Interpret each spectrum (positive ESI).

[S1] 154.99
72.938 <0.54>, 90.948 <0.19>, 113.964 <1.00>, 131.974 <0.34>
Reads as inorganic or metal-containing ion. (p = 0.80). Eluted at 3.4 min.

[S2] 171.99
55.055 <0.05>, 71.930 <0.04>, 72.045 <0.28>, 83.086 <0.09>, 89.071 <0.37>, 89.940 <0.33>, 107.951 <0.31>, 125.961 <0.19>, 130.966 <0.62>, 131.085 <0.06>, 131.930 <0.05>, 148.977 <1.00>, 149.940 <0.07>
Reads as inorganic or metal-containing ion. (p = 0.80). Eluted at 3.4 min.

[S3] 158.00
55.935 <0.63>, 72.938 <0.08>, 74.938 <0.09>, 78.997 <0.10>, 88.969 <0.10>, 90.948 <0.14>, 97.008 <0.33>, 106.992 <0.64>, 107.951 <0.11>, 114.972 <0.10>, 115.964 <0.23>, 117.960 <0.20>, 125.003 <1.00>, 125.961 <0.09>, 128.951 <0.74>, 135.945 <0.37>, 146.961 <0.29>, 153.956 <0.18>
Reads as inorganic or metal-containing ion. (p = 0.80). Eluted at 3.4 min.

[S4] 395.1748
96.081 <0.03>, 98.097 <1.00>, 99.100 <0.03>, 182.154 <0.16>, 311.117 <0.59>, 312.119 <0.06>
Fragments with one fitting formula: 98.097 C6H12N+. Eluted at 3.4 min.

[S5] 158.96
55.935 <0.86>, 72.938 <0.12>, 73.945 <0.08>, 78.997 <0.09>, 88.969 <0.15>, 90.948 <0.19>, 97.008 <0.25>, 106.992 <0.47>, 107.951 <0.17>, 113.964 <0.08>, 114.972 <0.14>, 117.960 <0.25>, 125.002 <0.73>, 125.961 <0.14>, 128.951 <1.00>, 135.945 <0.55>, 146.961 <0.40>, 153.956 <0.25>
Reads as inorganic or metal-containing ion. (p = 0.80). Eluted at 3.5 min.

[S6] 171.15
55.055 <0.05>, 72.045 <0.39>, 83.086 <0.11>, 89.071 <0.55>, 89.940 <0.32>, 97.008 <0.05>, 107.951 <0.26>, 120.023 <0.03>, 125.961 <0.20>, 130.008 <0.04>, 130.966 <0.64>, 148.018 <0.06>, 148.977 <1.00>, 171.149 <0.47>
Fragments with one fitting formula: 89.071 C3H9N2O+, 83.086 C6H11+, 72.045 C3H6NO+. Eluted at 3.5 min.

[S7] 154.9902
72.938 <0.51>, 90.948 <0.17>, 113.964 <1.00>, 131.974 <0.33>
Reads as inorganic or metal-containing ion. (p = 0.80). Eluted at 3.5 min.

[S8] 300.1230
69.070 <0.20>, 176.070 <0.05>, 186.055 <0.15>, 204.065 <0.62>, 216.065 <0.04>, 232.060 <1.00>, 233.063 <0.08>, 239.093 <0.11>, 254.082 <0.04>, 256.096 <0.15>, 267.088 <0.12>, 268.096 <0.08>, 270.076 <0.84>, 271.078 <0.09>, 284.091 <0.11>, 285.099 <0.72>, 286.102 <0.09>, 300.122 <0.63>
Fragments with one fitting formula: 69.070 C5H9+. Eluted at 3.5 min.

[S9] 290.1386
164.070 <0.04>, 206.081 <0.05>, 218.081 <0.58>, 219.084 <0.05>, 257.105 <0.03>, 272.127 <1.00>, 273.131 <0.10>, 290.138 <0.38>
No annotation. Eluted at 3.5 min.

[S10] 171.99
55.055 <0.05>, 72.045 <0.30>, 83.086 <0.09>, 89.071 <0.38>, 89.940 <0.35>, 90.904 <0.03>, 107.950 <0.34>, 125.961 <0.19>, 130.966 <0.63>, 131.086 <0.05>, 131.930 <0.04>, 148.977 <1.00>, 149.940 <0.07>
Reads as inorganic or metal-containing ion. (p = 0.80). Eluted at 3.5 min.

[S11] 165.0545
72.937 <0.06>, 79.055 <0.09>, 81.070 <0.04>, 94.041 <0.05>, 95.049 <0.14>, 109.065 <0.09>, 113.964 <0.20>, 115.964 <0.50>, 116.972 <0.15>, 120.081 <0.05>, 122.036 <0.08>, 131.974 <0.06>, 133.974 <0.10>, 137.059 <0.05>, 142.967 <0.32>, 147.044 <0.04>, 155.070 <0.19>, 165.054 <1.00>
Fragments with one fitting formula: 109.065 C7H9O+, 95.049 C6H7O+, 81.070 C6H9+, 79.055 C6H7+. Eluted at 3.5 min.

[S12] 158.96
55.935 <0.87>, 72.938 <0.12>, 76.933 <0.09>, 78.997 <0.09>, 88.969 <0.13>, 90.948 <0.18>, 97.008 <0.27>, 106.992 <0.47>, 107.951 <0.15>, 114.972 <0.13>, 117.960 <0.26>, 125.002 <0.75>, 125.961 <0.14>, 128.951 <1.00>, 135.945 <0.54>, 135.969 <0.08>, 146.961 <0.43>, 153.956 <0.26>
Reads as inorganic or metal-containing ion. (p = 0.80). Eluted at 3.5 min.

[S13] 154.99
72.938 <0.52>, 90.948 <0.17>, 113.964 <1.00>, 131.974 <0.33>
Reads as inorganic or metal-containing ion. (p = 0.80). Eluted at 3.5 min.

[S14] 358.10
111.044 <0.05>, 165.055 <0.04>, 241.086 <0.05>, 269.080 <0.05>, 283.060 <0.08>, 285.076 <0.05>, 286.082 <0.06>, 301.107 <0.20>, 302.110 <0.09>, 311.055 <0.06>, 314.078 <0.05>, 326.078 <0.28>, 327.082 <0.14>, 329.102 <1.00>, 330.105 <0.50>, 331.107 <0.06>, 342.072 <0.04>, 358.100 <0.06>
Ion C19H17O7+, likely [M+H]+ of C19H16O7; structure open. The selected precursor is its M+1 isotope peak. (p = 0.72). Eluted at 3.5 min.

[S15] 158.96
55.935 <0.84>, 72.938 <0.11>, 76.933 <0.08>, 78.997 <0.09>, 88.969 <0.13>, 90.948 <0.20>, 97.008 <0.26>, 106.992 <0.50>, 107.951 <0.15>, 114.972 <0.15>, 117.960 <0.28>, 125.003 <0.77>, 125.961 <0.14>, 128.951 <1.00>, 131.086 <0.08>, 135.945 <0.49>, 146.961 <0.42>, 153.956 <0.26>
Reads as inorganic or metal-containing ion. (p = 0.80). Eluted at 3.6 min.

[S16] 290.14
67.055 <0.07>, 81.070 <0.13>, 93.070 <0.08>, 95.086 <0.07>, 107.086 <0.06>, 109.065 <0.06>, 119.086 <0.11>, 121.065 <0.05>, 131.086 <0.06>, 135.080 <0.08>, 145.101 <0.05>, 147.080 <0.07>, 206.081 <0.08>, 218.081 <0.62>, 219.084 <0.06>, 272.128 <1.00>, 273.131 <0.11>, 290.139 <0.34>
Fragments with one fitting formula: 145.101 C11H13+, 135.080 C9H11O+, 131.086 C10H11+, 121.065 C8H9O+, 119.086 C9H11+, 109.065 C7H9O+, 107.086 C8H11+, 95.086 C7H11+, 93.070 C7H9+, 81.070 C6H9+. Eluted at 3.6 min.

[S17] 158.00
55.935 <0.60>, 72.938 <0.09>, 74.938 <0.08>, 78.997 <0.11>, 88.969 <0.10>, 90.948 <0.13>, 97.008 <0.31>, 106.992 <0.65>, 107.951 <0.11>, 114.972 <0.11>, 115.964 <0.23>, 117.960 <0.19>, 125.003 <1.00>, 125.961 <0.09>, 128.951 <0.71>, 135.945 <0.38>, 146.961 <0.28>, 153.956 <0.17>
Reads as inorganic or metal-containing ion. (p = 0.80). Eluted at 3.6 min.

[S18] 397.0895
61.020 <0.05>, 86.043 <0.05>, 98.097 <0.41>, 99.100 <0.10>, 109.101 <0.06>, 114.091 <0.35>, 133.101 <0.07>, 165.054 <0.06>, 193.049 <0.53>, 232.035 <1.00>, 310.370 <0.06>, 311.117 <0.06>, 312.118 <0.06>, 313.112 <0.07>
Fragments with one fitting formula: 133.101 C10H13+, 114.091 C6H12NO+, 109.101 C8H13+, 98.097 C6H12N+. Eluted at 3.6 min.

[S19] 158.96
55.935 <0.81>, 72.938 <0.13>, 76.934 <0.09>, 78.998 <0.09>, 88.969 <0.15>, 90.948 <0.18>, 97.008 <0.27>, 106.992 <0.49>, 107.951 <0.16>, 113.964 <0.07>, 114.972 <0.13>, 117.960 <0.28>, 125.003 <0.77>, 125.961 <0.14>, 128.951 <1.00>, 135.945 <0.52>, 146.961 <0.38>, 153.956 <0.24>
Reads as inorganic or metal-containing ion. (p = 0.80). Eluted at 3.6 min.

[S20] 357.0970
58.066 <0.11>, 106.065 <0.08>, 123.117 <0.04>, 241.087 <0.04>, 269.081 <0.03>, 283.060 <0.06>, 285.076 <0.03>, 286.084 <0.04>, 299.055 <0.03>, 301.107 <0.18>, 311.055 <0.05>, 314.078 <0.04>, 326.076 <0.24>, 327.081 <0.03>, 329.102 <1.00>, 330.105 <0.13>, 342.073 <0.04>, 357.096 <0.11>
Fragments with one fitting formula: 106.065 C7H8N+. Eluted at 3.6 min.

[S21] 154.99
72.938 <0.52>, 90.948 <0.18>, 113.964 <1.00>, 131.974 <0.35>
Reads as inorganic or metal-containing ion. (p = 0.80). Eluted at 3.7 min.

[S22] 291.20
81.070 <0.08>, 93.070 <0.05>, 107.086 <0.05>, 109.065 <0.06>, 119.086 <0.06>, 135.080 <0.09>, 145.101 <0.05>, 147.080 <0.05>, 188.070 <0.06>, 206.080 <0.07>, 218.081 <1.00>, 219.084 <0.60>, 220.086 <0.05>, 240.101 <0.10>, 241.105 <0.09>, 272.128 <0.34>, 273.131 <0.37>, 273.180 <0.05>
Fragments with one fitting formula: 81.070 C6H9+. Eluted at 3.7 min.

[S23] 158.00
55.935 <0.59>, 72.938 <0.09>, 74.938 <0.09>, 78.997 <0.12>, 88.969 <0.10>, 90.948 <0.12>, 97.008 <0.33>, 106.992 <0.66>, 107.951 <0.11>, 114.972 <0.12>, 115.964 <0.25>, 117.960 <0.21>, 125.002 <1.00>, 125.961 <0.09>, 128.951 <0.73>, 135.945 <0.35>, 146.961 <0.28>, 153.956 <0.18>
Reads as inorganic or metal-containing ion. (p = 0.80). Eluted at 3.7 min.

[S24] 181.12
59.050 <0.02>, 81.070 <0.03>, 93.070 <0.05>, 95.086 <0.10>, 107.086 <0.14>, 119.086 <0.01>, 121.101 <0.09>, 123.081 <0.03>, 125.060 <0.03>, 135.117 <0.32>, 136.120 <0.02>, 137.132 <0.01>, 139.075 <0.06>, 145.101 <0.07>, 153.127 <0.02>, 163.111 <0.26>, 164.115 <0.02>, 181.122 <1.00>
Fragments with one fitting formula: 123.081 C8H11O+, 107.086 C8H11+. Eluted at 3.7 min.

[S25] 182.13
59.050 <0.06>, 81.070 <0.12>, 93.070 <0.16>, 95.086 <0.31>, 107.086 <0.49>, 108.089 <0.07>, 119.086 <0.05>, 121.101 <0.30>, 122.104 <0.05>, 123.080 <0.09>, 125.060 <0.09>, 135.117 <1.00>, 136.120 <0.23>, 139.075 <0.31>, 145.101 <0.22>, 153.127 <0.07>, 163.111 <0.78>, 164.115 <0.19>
Fragments with one fitting formula: 135.117 C10H15+, 125.060 C7H9O2+, 123.080 C8H11O+, 107.086 C8H11+, 95.086 C7H11+, 93.070 C7H9+, 81.070 C6H9+. Eluted at 3.7 min.

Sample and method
Organism or sample type: Euphorbiaceae
MS platform: Q-Exactive Plus
Study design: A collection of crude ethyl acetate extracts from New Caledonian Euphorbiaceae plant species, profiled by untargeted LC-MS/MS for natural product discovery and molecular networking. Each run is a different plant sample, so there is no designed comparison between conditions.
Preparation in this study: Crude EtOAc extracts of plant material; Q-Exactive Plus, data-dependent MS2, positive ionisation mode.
Sample metadata: material: plant crude extract; extract: ethyl acetate; method: Q-Exactive Plus, ddMS2, positive mode; setting: New Caledonia
Title: New Caledonian Euphorbiaceae part1
